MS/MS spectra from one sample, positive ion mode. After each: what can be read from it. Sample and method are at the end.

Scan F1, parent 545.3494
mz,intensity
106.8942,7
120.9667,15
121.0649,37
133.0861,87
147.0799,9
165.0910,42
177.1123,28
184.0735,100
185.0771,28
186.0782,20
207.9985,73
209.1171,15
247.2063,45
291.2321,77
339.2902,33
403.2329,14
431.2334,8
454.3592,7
Small ions: 133.0861 C6H13O3+, 121.0649 C8H9O+. No confident formula. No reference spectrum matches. Elutes at 931 s.

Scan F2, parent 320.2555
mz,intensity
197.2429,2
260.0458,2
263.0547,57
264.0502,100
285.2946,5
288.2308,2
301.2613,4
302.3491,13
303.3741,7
The ion is C18H35NNaO2+. This ion alone may not settle the call. Much of the strong signal is not assigned to this ion. Elutes at 933 s.

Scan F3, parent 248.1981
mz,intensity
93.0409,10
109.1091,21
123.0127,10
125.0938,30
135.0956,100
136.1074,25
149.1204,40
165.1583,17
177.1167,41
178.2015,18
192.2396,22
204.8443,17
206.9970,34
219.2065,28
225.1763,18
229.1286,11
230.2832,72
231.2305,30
Tentative composition C14H27NNaO+. This ion alone may not settle the call. Much of the strong signal is not assigned to this ion. Elutes at 935 s.

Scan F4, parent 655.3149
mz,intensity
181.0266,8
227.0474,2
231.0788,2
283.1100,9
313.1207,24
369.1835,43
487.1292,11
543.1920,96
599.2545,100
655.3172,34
Losses from the precursor: C4H8 to 599.2545. Candidate ion formulas, none certain: C40H44N2NaO5+ 0.23. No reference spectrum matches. Elutes at 949 s.

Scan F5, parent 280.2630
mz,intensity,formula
95.0855,42,C7H11+
97.1011,18,C7H13+
109.1012,38,C8H13+
114.0915,16,C6H12NO+
121.1014,18,C9H13+
123.1170,23,C9H15+
133.1015,20,C10H13+
135.1171,17,C10H15+
137.1328,14,C10H17+
147.1171,20,C11H15+
149.1328,19,C11H17+
161.1328,18,
163.1485,17,C12H19+
165.1641,16,C12H21+
175.1485,15,
245.2268,98,C18H29+
263.2374,100,C18H31O+
280.2640,87,C18H34NO+ (precursor)
Likely formula C18H33NO ([M+H]+, ion C18H34NO+). Elutes at 950 s.

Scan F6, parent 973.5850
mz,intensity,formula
263.0388,7,
319.1420,14,
375.2034,64,
431.2789,54,
487.3453,100,C27H53O3P2+
Tentative composition C58H87O8P2+. A better scan would help confirm this. Elutes at 953 s.
Structure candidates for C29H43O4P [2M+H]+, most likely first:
- CC(C)(C)c1cc2c(c(C(C)(C)C)c1)OP(=O)(O)Oc1c(cc(C(C)(C)C)cc1C(C)(C)C)C2 30%
- something else 70%

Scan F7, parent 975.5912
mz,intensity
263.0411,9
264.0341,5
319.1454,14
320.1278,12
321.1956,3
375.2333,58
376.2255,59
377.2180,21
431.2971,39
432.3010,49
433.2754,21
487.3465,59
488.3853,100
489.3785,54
Tentative composition C58H87O8P2+. What was isolated is the M+2 isotope of that ion. Elutes at 957 s.

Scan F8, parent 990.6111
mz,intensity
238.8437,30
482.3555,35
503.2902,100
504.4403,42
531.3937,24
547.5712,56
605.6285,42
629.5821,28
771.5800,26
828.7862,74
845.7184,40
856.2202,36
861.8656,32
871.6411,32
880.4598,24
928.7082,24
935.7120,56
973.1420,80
Tentative composition C58H90NO8P2+. This ion alone may not settle the call. Elutes at 958 s.

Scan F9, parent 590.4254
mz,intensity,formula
121.0649,25,C8H9O+
131.0705,5,C6H11O3+
133.0861,100,
147.0808,12,C10H11O+
149.0964,6,C10H13O+
163.1122,5,C11H15O+
165.0912,35,C10H13O2+
167.1072,3,
177.1125,27,
191.1069,6,C12H15O2+
193.1229,4,C12H17O2+
209.1175,16,C12H17O3+
221.1403,3,
247.2060,53,C17H27O+
273.2217,6,C19H29O+
291.2324,91,C19H31O2+
335.2587,6,
447.2592,6,C22H39O9+
[M+NH4]+ of C31H56O9; a weak lead is CCCCCCCCCc1ccc(OCCOCCOCCOCCOCCOCCOCCOCCO)cc1 or something close to it. Elutes at 980 s.
Structure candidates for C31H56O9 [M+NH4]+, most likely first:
- CCCCCCCCCc1ccc(OCCOCCOCCOCCOCCOCCOCCOCCO)cc1 32%
- CCCCCCC(C)(C)c1ccc(OCCOCCOCCOCCOCCOCCOCCOCCO)cc1 6%
- CCC(C)CCC(CC)c1ccc(OCCOCCOCCOCCOCCOCCOCCOCCO)cc1 4%
- CCCCC(CCCC)c1ccc(OCCOCCOCCOCCOCCOCCOCCOCCO)cc1 4%
- CCCCCC(C)(CC)c1ccc(OCCOCCOCCOCCOCCOCCOCCOCCO)cc1 3%
- something else 51%

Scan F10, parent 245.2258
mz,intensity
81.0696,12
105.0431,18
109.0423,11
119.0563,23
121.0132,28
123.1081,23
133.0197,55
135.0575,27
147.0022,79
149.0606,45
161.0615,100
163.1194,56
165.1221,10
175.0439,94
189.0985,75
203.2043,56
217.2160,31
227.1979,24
The ion is C18H29+. A better scan would help confirm this. Much of the strong signal is not assigned to this ion. Elutes at 985 s.

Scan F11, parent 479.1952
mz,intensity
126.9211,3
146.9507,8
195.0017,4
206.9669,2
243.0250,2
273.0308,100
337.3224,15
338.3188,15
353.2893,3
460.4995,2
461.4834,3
Tentative composition C21H37O8P2+. A better scan would help confirm this. Elutes at 988 s.

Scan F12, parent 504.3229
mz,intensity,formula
104.1072,3,
133.0865,5,
165.0907,3,
319.1096,5,C17H20O4P+
362.2771,3,
363.2806,7,
375.1725,100,C21H28O4P+
431.2345,68,C25H36O4P+
445.2331,7,
487.2972,18,C29H44O4P+
Tentative composition C29H47NO4P+. Elutes at 991 s.
Structure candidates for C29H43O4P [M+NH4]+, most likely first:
- CC(C)(C)c1cc2c(c(C(C)(C)C)c1)OP(=O)(O)Oc1c(cc(C(C)(C)C)cc1C(C)(C)C)C2 47%
- something else 53%

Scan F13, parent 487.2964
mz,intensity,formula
319.1096,19,C17H20O4P+
375.1724,100,C21H28O4P+
431.2347,15,C25H36O4P+
[M+H]+ of C29H43O4P; best candidate, uncertain: CC(C)(C)c1cc2c(c(C(C)(C)C)c1)OP(=O)(O)Oc1c(cc(C(C)(C)C)cc1C(C)(C)C)C2. Elutes at 993 s.
Structure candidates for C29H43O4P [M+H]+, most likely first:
- CC(C)(C)c1cc2c(c(C(C)(C)C)c1)OP(=O)(O)Oc1c(cc(C(C)(C)C)cc1C(C)(C)C)C2 53%
- CC(C)(C)c1ccc2c(C(C)(C)C)c1Cc1c(C(C)(C)C)ccc(c1C(C)(C)C)OP(=O)(O)O2 4%
- COP1(=O)Oc2c(cc(C(C)(C)C)cc2C(C)(C)C)-c2cc(C(C)(C)C)cc(C(C)(C)C)c2O1 4%
- CC(C)(C)c1cc2c(c(C(C)(C)C)c1)Cc1c(cc(C(C)(C)C)cc1C(C)(C)C)OP(=O)(O)O2 4%
- something else 35%

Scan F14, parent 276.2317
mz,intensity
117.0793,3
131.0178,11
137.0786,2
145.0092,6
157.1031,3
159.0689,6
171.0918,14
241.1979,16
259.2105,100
Tentative composition C18H30NO+. Much of the strong signal is not assigned to this ion. Elutes at 996 s.

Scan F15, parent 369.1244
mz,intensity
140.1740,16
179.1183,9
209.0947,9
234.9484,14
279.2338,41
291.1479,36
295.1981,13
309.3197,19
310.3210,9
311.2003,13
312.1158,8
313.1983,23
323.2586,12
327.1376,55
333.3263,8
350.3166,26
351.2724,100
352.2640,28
Tentative composition C21H22O4P+. A better scan would help confirm this. Much of the strong signal is not assigned to this ion. Elutes at 997 s.

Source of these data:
Organism: Homo sapiens
Acquired on: LTQ Orbitrap Velos
This injection: time: 24 hours; method: lipidomics, positive mode; material: Calu-3 2B4 cells; treatment: MERS-CoV delta35 mutant infection
Dataset: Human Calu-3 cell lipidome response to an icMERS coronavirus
